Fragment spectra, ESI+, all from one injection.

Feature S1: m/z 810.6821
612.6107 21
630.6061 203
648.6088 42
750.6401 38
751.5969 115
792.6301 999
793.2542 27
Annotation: Best ion formula, uncertain: C48H92NO8+. Much of the strong signal is not assigned to this ion. Retention time: 23.7 min.

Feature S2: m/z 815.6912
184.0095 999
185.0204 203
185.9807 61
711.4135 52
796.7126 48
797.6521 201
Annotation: Best ion formula, uncertain: C47H94N2O6P+. The selected precursor is its M+2 isotope peak. Retention time: 23.8 min.

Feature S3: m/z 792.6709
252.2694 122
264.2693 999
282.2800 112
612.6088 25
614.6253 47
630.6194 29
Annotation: Probably HexCer 42:2;O2, C48H91NO8, as [M+H-H2O]+. Estimated probability 0.82. Retention time: 23.8 min.
Peaks: m/z 252.2694 C17H34N+ | m/z 264.2693 C18H34N+ | m/z 282.2800 C18H36NO+ | m/z 614.6253 C42H80NO+

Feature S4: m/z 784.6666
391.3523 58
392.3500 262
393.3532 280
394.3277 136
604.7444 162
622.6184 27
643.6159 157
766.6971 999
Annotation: Best ion formula, uncertain: C46H90NO8+. Much of the strong signal is not assigned to this ion. Retention time: 23.8 min.

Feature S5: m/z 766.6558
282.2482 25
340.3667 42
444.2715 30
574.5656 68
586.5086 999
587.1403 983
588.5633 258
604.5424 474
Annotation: Ion formula C46H88NO7+; adduct and structure open. This scan alone may not settle the call. Retention time: 23.8 min.

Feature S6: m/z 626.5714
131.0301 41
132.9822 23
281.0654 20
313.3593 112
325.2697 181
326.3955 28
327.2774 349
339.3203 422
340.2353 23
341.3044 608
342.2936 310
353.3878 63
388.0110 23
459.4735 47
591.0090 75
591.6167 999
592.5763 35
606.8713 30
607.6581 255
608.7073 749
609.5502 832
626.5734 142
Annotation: Best ion formula, uncertain: C38H76NO5+. Much of the strong signal is not assigned to this ion. Retention time: 24.1 min.

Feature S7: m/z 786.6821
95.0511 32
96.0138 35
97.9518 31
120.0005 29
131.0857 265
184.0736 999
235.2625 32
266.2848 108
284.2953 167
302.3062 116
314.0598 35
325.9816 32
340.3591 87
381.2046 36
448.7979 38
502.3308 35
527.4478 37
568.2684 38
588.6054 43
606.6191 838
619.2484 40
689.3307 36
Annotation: Precursor loses C6H12O6 to 606.6191. Low-mass fragments fit 131.0857 C10H11+. Retention time: 24.1 min.

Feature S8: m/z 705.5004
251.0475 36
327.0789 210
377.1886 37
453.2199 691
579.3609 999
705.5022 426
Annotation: Formula candidates: C45H70O4P+, score 0.14. Retention time: 24.2 min.

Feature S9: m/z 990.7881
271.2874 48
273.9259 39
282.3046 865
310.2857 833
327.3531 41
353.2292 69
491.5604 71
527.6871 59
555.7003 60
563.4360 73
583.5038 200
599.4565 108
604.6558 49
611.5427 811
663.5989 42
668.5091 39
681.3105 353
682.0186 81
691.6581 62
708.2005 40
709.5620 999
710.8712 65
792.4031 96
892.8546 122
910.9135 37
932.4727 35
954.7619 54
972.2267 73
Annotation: Best ion formula, uncertain: C59H109NO8P+. This scan alone may not settle the call. Retention time: 24.2 min.

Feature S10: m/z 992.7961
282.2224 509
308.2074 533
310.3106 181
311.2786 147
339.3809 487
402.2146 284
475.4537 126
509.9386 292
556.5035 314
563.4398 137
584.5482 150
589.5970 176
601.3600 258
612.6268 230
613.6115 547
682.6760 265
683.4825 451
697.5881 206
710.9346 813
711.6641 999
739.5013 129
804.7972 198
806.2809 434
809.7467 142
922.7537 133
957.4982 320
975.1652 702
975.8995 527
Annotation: Best ion formula, uncertain: C59H109NO8P+. The selected precursor is its M+2 isotope peak. Retention time: 24.3 min.

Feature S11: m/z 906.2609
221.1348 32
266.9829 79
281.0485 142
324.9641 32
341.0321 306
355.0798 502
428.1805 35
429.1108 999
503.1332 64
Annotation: Reads as siloxane background ion. This scan alone may not settle the call. Estimated probability 0.93. Retention time: 24.3 min.

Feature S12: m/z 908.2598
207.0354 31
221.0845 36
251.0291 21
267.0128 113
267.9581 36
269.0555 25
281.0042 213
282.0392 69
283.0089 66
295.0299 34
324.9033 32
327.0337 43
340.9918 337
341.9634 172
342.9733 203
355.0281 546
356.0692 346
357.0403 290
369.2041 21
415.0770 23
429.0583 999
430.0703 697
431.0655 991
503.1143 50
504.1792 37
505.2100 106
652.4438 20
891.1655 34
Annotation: Reads as siloxane background ion. This scan alone may not settle the call. Estimated probability 0.93. Retention time: 24.3 min.

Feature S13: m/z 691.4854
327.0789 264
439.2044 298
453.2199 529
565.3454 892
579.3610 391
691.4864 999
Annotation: Formula candidates: C44H68O4P+, score 0.21; C34H67N4O10+, score 0.08. Retention time: 24.4 min.

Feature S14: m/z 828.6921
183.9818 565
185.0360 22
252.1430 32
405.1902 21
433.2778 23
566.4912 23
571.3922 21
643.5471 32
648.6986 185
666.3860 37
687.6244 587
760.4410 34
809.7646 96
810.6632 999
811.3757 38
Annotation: Best ion formula, uncertain: C48H94NO9+. This scan alone may not settle the call. Retention time: 24.4 min.

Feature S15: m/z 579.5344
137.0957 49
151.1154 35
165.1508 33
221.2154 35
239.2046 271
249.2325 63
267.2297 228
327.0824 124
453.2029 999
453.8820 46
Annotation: Ion formula C37H71O4+; adduct and structure open. This scan alone may not settle the call. Much of the strong signal is not assigned to this ion. Retention time: 24.5 min.

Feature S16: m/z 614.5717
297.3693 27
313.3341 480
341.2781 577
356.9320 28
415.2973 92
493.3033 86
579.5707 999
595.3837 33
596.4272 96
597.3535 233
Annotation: Best ion formula, uncertain: C37H76NO5+. This scan alone may not settle the call. Much of the strong signal is not assigned to this ion. Retention time: 24.5 min.

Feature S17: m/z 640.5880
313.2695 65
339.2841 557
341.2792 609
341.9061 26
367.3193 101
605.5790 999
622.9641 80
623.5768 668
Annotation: Best ion formula, uncertain: C39H78NO5+. Much of the strong signal is not assigned to this ion. Retention time: 24.5 min.

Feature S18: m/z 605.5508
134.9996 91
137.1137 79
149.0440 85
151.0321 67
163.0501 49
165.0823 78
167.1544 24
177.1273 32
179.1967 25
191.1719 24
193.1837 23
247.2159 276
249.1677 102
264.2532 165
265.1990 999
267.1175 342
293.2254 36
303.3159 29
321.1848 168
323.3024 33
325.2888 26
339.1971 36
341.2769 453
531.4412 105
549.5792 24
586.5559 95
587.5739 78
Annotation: Ion formula C39H73O4+; adduct and structure open. This scan alone may not settle the call. Much of the strong signal is not assigned to this ion. Retention time: 24.6 min.

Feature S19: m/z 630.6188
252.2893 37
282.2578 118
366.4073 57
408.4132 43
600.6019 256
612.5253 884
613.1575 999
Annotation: Ion formula C42H80NO2+; adduct and structure open. This scan alone may not settle the call. Much of the strong signal is not assigned to this ion. Retention time: 24.7 min.

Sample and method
Source: Homo sapiens
MS platform: LTQ Orbitrap Velos
Study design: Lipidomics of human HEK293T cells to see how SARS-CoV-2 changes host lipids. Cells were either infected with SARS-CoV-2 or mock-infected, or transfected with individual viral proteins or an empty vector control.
Material: cells
Treatment: SARS-CoV-2 infection (USA-WA1/2020)
Strain: HEK293T-ACE2
Title: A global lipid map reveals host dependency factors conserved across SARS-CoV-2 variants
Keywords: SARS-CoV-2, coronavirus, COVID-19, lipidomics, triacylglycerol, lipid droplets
